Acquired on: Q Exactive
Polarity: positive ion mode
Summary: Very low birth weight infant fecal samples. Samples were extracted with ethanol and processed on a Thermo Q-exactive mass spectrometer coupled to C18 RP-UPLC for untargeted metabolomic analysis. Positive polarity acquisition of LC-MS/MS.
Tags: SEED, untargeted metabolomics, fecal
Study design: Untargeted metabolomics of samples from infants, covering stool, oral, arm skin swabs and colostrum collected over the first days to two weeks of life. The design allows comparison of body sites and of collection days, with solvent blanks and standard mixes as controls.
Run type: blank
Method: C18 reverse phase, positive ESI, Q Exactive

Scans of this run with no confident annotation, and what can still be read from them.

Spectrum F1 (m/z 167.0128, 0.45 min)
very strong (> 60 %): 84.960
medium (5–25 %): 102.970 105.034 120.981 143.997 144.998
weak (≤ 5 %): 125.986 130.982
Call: Reads as inorganic or metal-containing ion.

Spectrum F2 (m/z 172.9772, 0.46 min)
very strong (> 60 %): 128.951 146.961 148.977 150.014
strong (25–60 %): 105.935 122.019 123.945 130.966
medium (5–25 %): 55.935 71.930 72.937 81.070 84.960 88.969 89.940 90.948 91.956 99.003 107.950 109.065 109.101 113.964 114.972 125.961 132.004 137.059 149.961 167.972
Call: Reads as inorganic or metal-containing ion.

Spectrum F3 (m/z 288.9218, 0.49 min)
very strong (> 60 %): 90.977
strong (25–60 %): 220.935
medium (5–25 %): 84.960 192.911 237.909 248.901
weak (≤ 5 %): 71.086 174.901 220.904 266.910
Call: Reads as inorganic or metal-containing ion.

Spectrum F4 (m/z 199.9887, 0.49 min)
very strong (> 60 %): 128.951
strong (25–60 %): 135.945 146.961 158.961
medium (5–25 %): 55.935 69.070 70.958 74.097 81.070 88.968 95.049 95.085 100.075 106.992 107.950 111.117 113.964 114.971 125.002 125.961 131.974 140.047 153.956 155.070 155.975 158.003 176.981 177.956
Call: Reads as inorganic or metal-containing ion.

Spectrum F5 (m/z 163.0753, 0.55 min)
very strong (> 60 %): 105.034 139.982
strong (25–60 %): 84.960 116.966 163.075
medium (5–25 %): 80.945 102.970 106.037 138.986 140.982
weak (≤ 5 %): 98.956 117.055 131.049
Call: Composition C10H11O2+; not identified further. May be an in-source fragment. Much of the strong signal is not assigned to this ion.

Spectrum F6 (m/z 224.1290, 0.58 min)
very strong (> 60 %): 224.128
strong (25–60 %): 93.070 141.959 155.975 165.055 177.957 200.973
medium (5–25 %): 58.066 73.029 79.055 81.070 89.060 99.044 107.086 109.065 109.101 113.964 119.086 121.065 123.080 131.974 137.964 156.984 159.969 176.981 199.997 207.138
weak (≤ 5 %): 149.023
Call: Composition C12H18NO3+; not identified further. This scan alone may not settle the call.

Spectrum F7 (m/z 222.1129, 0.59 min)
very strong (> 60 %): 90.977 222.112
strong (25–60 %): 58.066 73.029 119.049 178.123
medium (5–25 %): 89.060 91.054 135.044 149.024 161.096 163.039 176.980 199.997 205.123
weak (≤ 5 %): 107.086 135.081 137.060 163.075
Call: Best ion formula, uncertain: C12H16NO3+.
Assigned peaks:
- 58.066 = C3H8N+
- 73.029 = C3H5O2+
- 91.054 = C7H7+
- 107.086 = C8H11+
- 119.049 = C8H7O+
- 135.044 = C8H7O2+ (C4H9NO lost)
- 135.081 = C9H11O+ (C3H5NO2 lost)
- 137.060 = C8H9O2+ (C4H7NO lost)
- 149.024 = C8H5O3+ (C4H11N lost)
- 161.096 = C11H13O+ (CH3NO2 lost)
- 163.039 = C9H7O3+ (C3H9N lost)
- 163.075 = C10H11O2+ (C2H5NO lost)
- 178.123 = C11H16NO+ (CO2 lost)
- 222.112 = precursor

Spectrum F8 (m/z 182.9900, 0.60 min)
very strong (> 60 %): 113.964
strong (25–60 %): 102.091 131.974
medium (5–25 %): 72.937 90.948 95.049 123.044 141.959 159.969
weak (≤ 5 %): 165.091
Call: Reads as inorganic or metal-containing ion. This scan alone may not settle the call.

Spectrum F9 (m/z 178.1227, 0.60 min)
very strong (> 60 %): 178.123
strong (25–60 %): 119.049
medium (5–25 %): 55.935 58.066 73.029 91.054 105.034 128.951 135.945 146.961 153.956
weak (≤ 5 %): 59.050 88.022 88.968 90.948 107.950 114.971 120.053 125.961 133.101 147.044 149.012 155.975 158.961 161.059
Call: Ion C11H16NO+, likely [M]+ of C11H16NO; structure open.
Possible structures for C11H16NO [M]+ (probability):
- 52% trimethyl(phenacyl)azanium, C[N+](C)(C)CC(=O)c1ccccc1
- 48% not listed
Assigned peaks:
- 58.066 = C3H8N+
- 59.050 = C3H7O+
- 91.054 = C7H7+ (C4H9NO lost)
- 105.034 = C7H5O+ (C4H11N lost)
- 119.049 = C8H7O+ (C3H9N lost)
- 133.101 = C10H13+ (CH3NO lost)
- 178.123 = precursor

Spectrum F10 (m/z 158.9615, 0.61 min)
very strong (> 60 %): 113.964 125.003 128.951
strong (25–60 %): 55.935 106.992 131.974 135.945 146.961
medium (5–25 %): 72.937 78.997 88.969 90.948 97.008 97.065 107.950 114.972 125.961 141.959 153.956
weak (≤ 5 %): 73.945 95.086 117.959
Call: Reads as inorganic or metal-containing ion.

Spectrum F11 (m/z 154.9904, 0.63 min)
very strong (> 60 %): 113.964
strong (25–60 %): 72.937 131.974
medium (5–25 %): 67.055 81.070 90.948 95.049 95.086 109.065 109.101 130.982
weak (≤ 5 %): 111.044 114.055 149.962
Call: Likely iron adduct ion: FeC4H7N2O+.

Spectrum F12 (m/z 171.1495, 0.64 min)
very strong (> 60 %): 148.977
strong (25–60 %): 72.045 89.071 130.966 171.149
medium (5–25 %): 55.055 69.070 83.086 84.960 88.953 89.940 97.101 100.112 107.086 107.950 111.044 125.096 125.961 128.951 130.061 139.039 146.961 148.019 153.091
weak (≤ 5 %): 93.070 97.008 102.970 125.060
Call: Best ion formula, uncertain: C9H19N2O+. Much of the strong signal is not assigned to this ion.

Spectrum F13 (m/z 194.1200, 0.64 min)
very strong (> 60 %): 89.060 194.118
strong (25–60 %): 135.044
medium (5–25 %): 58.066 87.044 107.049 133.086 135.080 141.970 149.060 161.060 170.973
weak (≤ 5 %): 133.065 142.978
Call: Ion C11H16NO2+, likely [M+H]+ of C11H15NO2; structure open.
Assigned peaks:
- 58.066 = C3H8N+
- 87.044 = C4H7O2+
- 107.049 = C7H7O+ (C4H9NO lost)
- 133.065 = C9H9O+ (C2H7NO lost)
- 135.044 = C8H7O2+ (C3H9N lost)
- 135.080 = C9H11O+ (C2H5NO lost)
- 149.060 = C9H9O2+ (C2H7N lost)
- 194.118 = precursor

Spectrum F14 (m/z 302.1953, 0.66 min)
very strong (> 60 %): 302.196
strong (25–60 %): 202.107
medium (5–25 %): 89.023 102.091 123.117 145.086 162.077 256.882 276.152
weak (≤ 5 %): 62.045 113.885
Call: Best ion formula, uncertain: C15H28NO5+.
Assigned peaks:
- 89.023 = C3H5O3+
- 102.091 = C5H12NO+
- 123.117 = C9H15+
- 145.086 = C7H13O3+
- 162.077 = C6H12NO4+
- 202.107 = C9H16NO4+
- 302.196 = precursor

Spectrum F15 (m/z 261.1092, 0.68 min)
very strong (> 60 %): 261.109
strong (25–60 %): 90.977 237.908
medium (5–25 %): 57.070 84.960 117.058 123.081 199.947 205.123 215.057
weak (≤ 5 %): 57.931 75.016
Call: Composition C13H18NaO4+; not identified further. This ion alone may not settle the call.
